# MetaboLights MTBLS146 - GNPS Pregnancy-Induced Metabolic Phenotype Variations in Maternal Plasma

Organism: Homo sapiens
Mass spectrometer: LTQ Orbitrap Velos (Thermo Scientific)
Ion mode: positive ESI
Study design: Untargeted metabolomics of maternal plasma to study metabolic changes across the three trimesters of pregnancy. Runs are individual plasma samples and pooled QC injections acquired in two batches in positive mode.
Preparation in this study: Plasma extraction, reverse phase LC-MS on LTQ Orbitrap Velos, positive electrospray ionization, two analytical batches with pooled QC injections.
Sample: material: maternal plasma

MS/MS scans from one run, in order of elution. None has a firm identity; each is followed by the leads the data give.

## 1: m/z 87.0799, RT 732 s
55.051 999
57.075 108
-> Composition C5H11O+; not identified further. This scan alone may not settle the call. Much of the strong signal is not assigned to this ion.

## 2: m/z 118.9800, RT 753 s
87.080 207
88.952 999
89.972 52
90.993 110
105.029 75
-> Likely inorganic or metal-containing ion. This scan alone may not settle the call. Confidence 0.78.

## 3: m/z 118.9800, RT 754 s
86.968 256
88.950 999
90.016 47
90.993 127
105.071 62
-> Likely inorganic or metal-containing ion. This scan alone may not settle the call. Confidence 0.78.

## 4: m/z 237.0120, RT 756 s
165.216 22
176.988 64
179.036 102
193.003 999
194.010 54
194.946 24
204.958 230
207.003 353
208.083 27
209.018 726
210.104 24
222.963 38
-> Likely inorganic or metal-containing ion. This scan alone may not settle the call. Confidence 0.78.

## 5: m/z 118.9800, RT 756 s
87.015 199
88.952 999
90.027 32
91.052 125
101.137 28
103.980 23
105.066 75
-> Likely inorganic or metal-containing ion. This scan alone may not settle the call. Confidence 0.78.

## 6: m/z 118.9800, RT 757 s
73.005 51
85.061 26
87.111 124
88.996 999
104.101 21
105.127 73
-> Likely inorganic or metal-containing ion. This scan alone may not settle the call. Confidence 0.78.

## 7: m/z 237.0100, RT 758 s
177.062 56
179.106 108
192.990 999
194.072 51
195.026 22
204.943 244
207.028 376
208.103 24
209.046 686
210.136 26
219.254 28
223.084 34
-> Likely inorganic or metal-containing ion. This scan alone may not settle the call. Confidence 0.78.

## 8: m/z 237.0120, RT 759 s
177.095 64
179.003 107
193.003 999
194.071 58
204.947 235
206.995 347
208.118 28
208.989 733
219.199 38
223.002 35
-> Likely inorganic or metal-containing ion. This scan alone may not settle the call. Confidence 0.75.

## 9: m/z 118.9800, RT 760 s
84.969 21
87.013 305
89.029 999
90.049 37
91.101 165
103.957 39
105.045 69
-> Likely inorganic or metal-containing ion. This scan alone may not settle the call. Confidence 0.78.

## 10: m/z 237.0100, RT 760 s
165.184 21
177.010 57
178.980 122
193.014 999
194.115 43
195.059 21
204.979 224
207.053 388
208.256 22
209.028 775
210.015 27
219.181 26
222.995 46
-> Likely inorganic or metal-containing ion. This scan alone may not settle the call. Confidence 0.65.

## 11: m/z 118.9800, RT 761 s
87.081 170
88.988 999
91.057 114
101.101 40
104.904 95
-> Likely inorganic or metal-containing ion. This scan alone may not settle the call. Confidence 0.78.

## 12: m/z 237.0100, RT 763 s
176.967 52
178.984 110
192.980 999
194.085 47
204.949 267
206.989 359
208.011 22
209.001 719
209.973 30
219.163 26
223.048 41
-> Likely inorganic or metal-containing ion. Confidence 0.80.

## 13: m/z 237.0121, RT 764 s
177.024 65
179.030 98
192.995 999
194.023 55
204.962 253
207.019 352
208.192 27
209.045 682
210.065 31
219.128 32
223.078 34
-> Likely inorganic or metal-containing ion. This scan alone may not settle the call. Confidence 0.78.

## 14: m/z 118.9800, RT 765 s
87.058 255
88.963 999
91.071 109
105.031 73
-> Likely inorganic or metal-containing ion. This scan alone may not settle the call. Confidence 0.78.

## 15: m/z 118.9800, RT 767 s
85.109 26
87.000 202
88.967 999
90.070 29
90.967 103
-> Likely inorganic or metal-containing ion. This scan alone may not settle the call. Confidence 0.78.

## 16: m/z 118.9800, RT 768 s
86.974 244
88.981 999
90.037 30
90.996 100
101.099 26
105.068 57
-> Likely inorganic or metal-containing ion. This scan alone may not settle the call. Confidence 0.78.

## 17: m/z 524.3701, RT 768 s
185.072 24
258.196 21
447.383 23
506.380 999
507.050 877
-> Tentative composition C26H55NO7P+. This scan alone may not settle the call. Much of the strong signal is not assigned to this ion.

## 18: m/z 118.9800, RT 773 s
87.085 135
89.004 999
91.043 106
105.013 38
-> Likely inorganic or metal-containing ion. This scan alone may not settle the call. Confidence 0.78.

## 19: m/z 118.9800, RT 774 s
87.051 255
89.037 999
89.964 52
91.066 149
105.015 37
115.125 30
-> Likely inorganic or metal-containing ion. This scan alone may not settle the call. Confidence 0.78.

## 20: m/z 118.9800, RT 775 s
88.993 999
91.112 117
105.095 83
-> Likely inorganic or metal-containing ion. This scan alone may not settle the call. Confidence 0.78.

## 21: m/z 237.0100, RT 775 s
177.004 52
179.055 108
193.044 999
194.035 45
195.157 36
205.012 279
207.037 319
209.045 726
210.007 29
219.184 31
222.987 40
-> Likely inorganic or metal-containing ion. This scan alone may not settle the call. Confidence 0.78.

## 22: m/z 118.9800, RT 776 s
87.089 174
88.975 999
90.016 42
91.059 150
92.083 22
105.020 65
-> Likely inorganic or metal-containing ion. This scan alone may not settle the call. Confidence 0.78.

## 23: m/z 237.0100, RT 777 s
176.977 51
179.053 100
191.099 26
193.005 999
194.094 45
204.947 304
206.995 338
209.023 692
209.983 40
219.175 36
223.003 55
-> Likely inorganic or metal-containing ion. This scan alone may not settle the call. Confidence 0.72.

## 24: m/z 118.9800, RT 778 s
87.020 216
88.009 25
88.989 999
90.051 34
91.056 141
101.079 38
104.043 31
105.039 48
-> Likely inorganic or metal-containing ion. This scan alone may not settle the call. Confidence 0.78.

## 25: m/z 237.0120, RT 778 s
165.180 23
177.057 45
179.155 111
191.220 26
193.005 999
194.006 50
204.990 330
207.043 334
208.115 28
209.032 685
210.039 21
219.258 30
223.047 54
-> Likely inorganic or metal-containing ion. This scan alone may not settle the call. Confidence 0.78.
